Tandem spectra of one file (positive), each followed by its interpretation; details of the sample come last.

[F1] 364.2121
364.213	100	C20H30NO5+ precursor
347.160	4
347.122	2
346.204	2
346.172	3
346.136	2
332.187	19	C19H26NO4+ (loss of CH4O)
124.112	3	C8H14N+
124.076	1	C7H10NO+
110.061	1	C6H8NO+
Interpretation: Ion C20H30NO5+, likely [M+H]+ of C20H29NO5; structure open. Estimated probability 0.77. Elutes at 3.5 min.

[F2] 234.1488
234.149	100	C14H20NO2+ precursor
216.140	2	C14H18NO+ (loss of H2O)
216.102	3
188.003	8
152.071	5	C8H10NO2+ (loss of C6H10)
146.060	6	C9H8NO+ (loss of C5H12O)
142.087	3	C7H12NO2+ (loss of C7H8)
125.060	2	C7H9O2+ (loss of C7H11N)
110.060	3	C6H8NO+ (loss of C8H12O)
89.072	4
Interpretation: Best ion formula, uncertain: C14H20NO2+. Estimated probability 0.84. Elutes at 3.0 min.

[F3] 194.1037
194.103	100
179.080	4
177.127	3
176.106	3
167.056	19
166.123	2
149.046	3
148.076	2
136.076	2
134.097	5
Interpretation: Best ion formula, uncertain: C8H12N5O+. Elutes at 3.2 min.

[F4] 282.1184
265.120	3
237.124	2
233.066	4
197.045	100	C9H9O5+ (loss of CH11NO3)
169.050	24	C8H9O4+ (loss of C2H11NO4)
137.023	7	C7H5O3+ (loss of C3H15NO5)
127.039	45	C6H7O3+ (loss of C4H13NO5)
114.092	3
95.013	3
Interpretation: Ion C10H20NO8+, likely [M+NH4]+ of C10H16O8; structure open. Estimated probability 0.89. Elutes at 2.6 min.

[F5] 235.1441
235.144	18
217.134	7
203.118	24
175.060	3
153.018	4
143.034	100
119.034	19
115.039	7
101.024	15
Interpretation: Best ion formula, uncertain: C13H19N2O2+. Some main peaks are unassigned, so the spectrum may be mixed. Elutes at 3.6 min.

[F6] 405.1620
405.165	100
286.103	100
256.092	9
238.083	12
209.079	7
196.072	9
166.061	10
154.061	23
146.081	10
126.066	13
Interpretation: Small ions: 166.061 C7H8N3O2+, 154.061 C6H8N3O2+, 146.081 C6H12NO3+, 126.066 C5H8N3O+. Candidate ion formulas, none certain: C15H25N4O9+ 0.46. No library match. Elutes at 3.0 min.

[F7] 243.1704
243.172	11	C12H23N2O3+ precursor
178.123	2
173.112	2
150.091	2
130.086	100	C6H12NO2+ (loss of C6H11NO)
95.050	2
93.071	2
86.097	24	C5H12N+ (loss of C7H11NO3)
79.055	4
Interpretation: Ion C12H23N2O3+, likely [M+H]+ of C12H22N2O3; structure open. Class: Carboxylic acids and derivatives. Estimated probability 0.90. Elutes at 3.6 min.

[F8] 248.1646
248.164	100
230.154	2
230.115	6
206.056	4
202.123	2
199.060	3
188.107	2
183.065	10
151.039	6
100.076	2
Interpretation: Precursor loses H2O to 230.154, C2H6O to 202.123. Small ions: 100.076 C5H10NO+. No formula scored well. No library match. Elutes at 3.2 min.

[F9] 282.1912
265.162	4
264.201	7
264.165	5
264.128	6
201.075	5
177.112	26	C8H17O4+ (loss of C4H11NO2)
133.086	42
111.044	5	C6H7O2+ (loss of C6H21NO4)
89.060	100	C4H9O2+ (loss of C8H19NO4)
87.045	5	C4H7O2+ (loss of C8H21NO4)
Interpretation: [M+NH4]+ of C12H24O6, probably 18-Crown-6, C1COCCOCCOCCOCCOCCO1. Class: Organooxygen compounds. Estimated probability 0.76. Elutes at 3.6 min.
Candidates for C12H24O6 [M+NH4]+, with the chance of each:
- 0.76 18-Crown-6, C1COCCOCCOCCOCCOCCO1
- 0.24 none of these

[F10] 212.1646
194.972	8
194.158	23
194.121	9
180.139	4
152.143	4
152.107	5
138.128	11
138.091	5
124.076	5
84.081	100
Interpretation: Candidate ion formulas, none certain: C12H22NO2+ 0.94. If C12H22NO2+: assigned ions: 180.139 C11H18NO+, 152.143 C10H18N+, 152.107 C9H14NO+, 138.128 C9H16N+, 138.091 C8H12NO+, 124.076 C7H10NO+, 84.081 C5H10N+. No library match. Elutes at 2.8 min.

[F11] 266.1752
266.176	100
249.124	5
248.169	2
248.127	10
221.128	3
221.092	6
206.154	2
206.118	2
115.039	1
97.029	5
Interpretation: Best ion formula, uncertain: C15H24NO3+. Elutes at 2.8 min.

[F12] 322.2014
322.202	100	C18H28NO4+ precursor
305.149	3
305.113	3
304.192	3	C18H26NO3+ (loss of H2O)
304.157	3
195.065	2	C10H11O4+ (loss of C8H17N)
192.175	2	C13H22N+ (loss of C5H6O4)
138.055	2	C7H8NO2+ (loss of C11H20O2)
123.105	2
111.044	1	C6H7O2+
Interpretation: Best ion formula, uncertain: C18H28NO4+. Estimated probability 0.73. Elutes at 2.7 min.

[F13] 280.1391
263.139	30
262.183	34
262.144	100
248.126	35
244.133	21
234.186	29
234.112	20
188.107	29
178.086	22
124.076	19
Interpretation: No formula scored well. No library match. Elutes at 3.6 min.

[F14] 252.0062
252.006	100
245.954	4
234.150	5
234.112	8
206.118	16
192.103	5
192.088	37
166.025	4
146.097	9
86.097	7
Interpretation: Small ions: 166.025 C6H4N3O3+. No formula scored well. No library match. Elutes at 3.0 min.

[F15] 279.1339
279.135	100	C14H19N2O4+ precursor
262.106	9
261.161	8
261.124	26	C14H17N2O3+ (loss of H2O)
247.108	7	C13H15N2O3+ (loss of CH4O)
234.112	8
190.123	6	C12H16NO+ (loss of C2H3NO3)
149.023	8	C8H5O3+ (loss of C6H14N2O)
147.092	19	C9H11N2+ (loss of C5H8O4)
124.076	6	C7H10NO+ (loss of C7H9NO3)
Interpretation: Ion C14H19N2O4+, likely [M+H]+ of C14H18N2O4; structure open. Estimated probability 0.77. Elutes at 2.9 min.

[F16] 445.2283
173.081	18	C8H13O4+
163.097	19	C7H15O4+
159.065	54	C7H11O4+
135.065	22	C5H11O4+
131.070	52	C6H11O3+
129.055	42	C6H9O3+
117.055	71	C5H9O3+
113.060	17	C6H9O2+
89.060	59	C4H9O2+
75.045	100	C3H7O2+
Interpretation: Ion C18H37O12+, likely [M+H]+ of C18H36O12; structure open. Estimated probability 0.79. Elutes at 3.5 min.

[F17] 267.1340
267.135	67	C13H19N2O4+ precursor
250.107	26
249.161	10
249.124	22	C13H17N2O3+ (loss of H2O)
232.097	7
222.113	9	C12H16NO3+ (loss of CH3NO)
222.095	6
204.102	9	C12H14NO2+ (loss of CH5NO2)
124.076	6	C7H10NO+ (loss of C6H9NO3)
120.081	100	C8H10N+ (loss of C5H9NO4)
Interpretation: Ion C13H19N2O4+, likely [M+H]+ of C13H18N2O4; structure open. Class: Carboxylic acids and derivatives. Estimated probability 0.88. Elutes at 2.9 min.

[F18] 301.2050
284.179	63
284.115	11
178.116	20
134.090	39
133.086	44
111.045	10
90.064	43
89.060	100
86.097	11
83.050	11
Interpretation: Precursor loses NH3 to 284.179. Small ions: 89.060 C4H9O2+, 86.097 C5H12N+, 83.050 C5H7O+. Possible markers: 89.060 (polyethylene glycol unit). No formula scored well. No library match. Elutes at 2.9 min.

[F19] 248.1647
248.165	100	C15H22NO2+ precursor
230.119	3
198.113	2
177.103	5
160.076	11	C10H10NO+ (loss of C5H12O)
159.092	3
157.086	4
156.102	3	C8H14NO2+ (loss of C7H8)
125.060	3	C7H9O2+ (loss of C8H13N)
75.045	5	C3H7O2+ (loss of C12H15N)
Interpretation: Ion C15H22NO2+, likely [M+H]+ of C15H21NO2; structure open. Estimated probability 0.76. Elutes at 2.6 min.

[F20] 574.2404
494.284	47	C21H36N9O5+ (loss of SO3)
463.242	61	C20H31N8O5+ (loss of CH5NO3S)
437.262	86
420.235	100
419.252	10
395.241	7
284.172	28
267.145	6	C11H23O7+
154.098	15	C7H12N3O+
124.087	10	C6H10N3+
Interpretation: Best ion formula, uncertain: C21H36N9O8S+. Estimated probability 0.54. Elutes at 2.7 min.

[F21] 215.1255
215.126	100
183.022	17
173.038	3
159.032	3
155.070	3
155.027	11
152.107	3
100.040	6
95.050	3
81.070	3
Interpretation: Composition C9H20NaO4+; not identified further. Another ion of the same compound would help confirm this. Elutes at 3.4 min.

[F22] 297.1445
297.145	100	C14H21N2O5+ precursor
280.115	32
279.172	11
279.134	41
262.106	12
252.121	20
234.112	15	C13H16NO3+ (loss of CH5NO2)
124.076	14	C7H10NO+ (loss of C7H11NO4)
103.039	18	C4H7O3+ (loss of C10H14N2O2)
89.060	15	C4H9O2+
Interpretation: Composition C14H21N2O5+; not identified further. Estimated probability 0.98. Elutes at 3.0 min.

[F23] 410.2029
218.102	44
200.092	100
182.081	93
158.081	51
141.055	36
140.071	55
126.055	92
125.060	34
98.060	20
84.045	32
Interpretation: Candidate ion formulas, none certain: C17H32NO10+ 0.64. If C17H32NO10+: assigned ions: 218.102 C9H16NO5+, 200.092 C9H14NO4+, 182.081 C9H12NO3+, 158.081 C7H12NO3+, 141.055 C7H9O3+, 125.060 C7H9O2+. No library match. Elutes at 3.0 min.

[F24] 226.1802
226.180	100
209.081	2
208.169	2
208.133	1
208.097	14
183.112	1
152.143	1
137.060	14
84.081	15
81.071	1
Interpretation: Best ion formula, uncertain: C13H24NO2+. Elutes at 3.1 min.

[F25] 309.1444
309.145	100	C15H21N2O5+ precursor
292.155	13
292.120	12	C15H18NO5+ (loss of NH3)
291.134	38
265.155	8
264.122	9
263.139	11	C14H19N2O3+ (loss of CH2O2)
246.113	11	C14H16NO3+ (loss of CH5NO2)
123.079	15
115.039	11	C5H7O3+ (loss of C10H14N2O2)
Interpretation: Composition C15H21N2O5+; not identified further. Estimated probability 0.98. Elutes at 2.9 min.

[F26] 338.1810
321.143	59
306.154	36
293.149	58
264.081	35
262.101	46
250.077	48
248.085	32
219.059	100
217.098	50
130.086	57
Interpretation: Best ion formula, uncertain: C14H28NO8+. This spectrum alone may not be enough to confirm it. Elutes at 2.7 min.

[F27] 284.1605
284.161	100	C13H22N3O4+ precursor
267.135	17	C13H19N2O4+ (loss of NH3)
266.177	7
266.148	20
249.111	6
239.141	6
224.164	7
198.113	7	C10H16NO3+ (loss of C3H6N2O)
170.093	7	C7H12N3O2+ (loss of C6H10O2)
89.060	7	C4H9O2+ (loss of C9H13N3O2)
Interpretation: Best ion formula, uncertain: C13H22N3O4+. A better scan would help confirm this. Estimated probability 0.83. Elutes at 3.5 min.

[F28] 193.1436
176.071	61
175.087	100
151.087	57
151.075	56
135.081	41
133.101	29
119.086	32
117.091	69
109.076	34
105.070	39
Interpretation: Small ions: 117.091 C6H13O2+, 109.076 C6H9N2+. No formula scored well. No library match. Elutes at 3.5 min.

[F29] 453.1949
453.195	100	C17H34NaO12+ precursor
421.168	11	C16H30NaO11+ (loss of CH4O)
393.173	21	C15H30NaO10+ (loss of C2H4O2)
377.178	5	C15H30NaO9+ (loss of C2H4O3)
351.163	2	C13H28NaO9+ (loss of C4H6O3)
227.176	1
111.045	1
Interpretation: Ion C17H34NaO12+, likely [M+Na]+ of C17H34O12; structure open. Another ion of the same compound would help confirm this. Estimated probability 0.82. Elutes at 2.8 min.

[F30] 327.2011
327.204	41	C14H31O8+ precursor
310.132	20
309.143	11
292.119	14
264.124	6
177.112	9	C8H17O4+ (loss of C6H14O4)
133.086	59
124.076	7
109.065	6	C7H9O+
89.060	100	C4H9O2+
Interpretation: Tentatively heptaethylene glycol, OCCOCCOCCOCCOCCOCCOCCO or a related isomer (C14H30O8, [M+H]+). Estimated probability 0.65. Elutes at 3.2 min.
Candidates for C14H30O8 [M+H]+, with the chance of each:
- 0.13 heptaethylene glycol, OCCOCCOCCOCCOCCOCCOCCO
- 0.87 none of these

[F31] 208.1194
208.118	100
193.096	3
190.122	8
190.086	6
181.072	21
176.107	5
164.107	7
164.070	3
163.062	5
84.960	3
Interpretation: Precursor loses C2H7N to 163.062. No formula scored well. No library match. Elutes at 3.5 min.

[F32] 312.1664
312.167	100	C12H26NO8+ precursor
297.142	14
294.156	35	C12H24NO7+ (loss of H2O)
245.102	7	C11H17O6+ (loss of CH9NO2)
234.135	20	C10H20NO5+ (loss of C2H6O3)
231.086	11
213.076	21	C10H13O5+ (loss of C2H13NO3)
153.055	7	C8H9O3+ (loss of C4H17NO5)
139.039	11	C7H7O3+ (loss of C5H19NO5)
127.039	7	C6H7O3+ (loss of C6H19NO5)
Interpretation: Best ion formula, uncertain: C12H26NO8+. A better scan would help confirm this. Estimated probability 0.76. Elutes at 3.0 min.

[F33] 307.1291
292.117	54
291.134	100
277.119	34	C14H17N2O4+ (loss of CH2O)
274.107	28
246.113	34	C14H16NO3+ (loss of CH3NO2)
202.123	38	C13H16NO+ (loss of C2H3NO4)
154.086	29	C8H12NO2+ (loss of C7H7NO3)
138.091	70	C8H12NO+ (loss of C7H7NO4)
124.076	35	C7H10NO+ (loss of C8H9NO4)
110.060	28	C6H8NO+ (loss of C9H11NO4)
Interpretation: Best ion formula, uncertain: C15H19N2O5+. A better scan would help confirm this. Estimated probability 0.81. Elutes at 3.4 min.

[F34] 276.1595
276.161	100	C16H22NO3+ precursor
259.109	2
258.149	5
230.155	2	C15H20NO+ (loss of CH2O2)
218.048	2
173.046	2
125.060	2	C7H9O2+ (loss of C9H13NO)
113.060	2	C6H9O2+ (loss of C10H13NO)
111.092	2
108.081	2	C7H10N+ (loss of C9H12O3)
Interpretation: Ion C16H22NO3+, likely [M+H]+ of C16H21NO3; structure open. Estimated probability 0.70. Elutes at 2.7 min.

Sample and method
Source given for the study: environmental samples
Acquired on: Q Exactive
Preparation in this study: Seawater dissolved organic matter extracted by solid-phase extraction on PPL cartridges; analysed by LC-MS on a Q Exactive.
Setting: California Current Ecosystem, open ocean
Material: seawater dissolved organic matter
Extract: solid-phase extraction, PPL cartridge
Title: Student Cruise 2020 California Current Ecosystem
Keywords: DOM, Ocean, CCE
MassIVE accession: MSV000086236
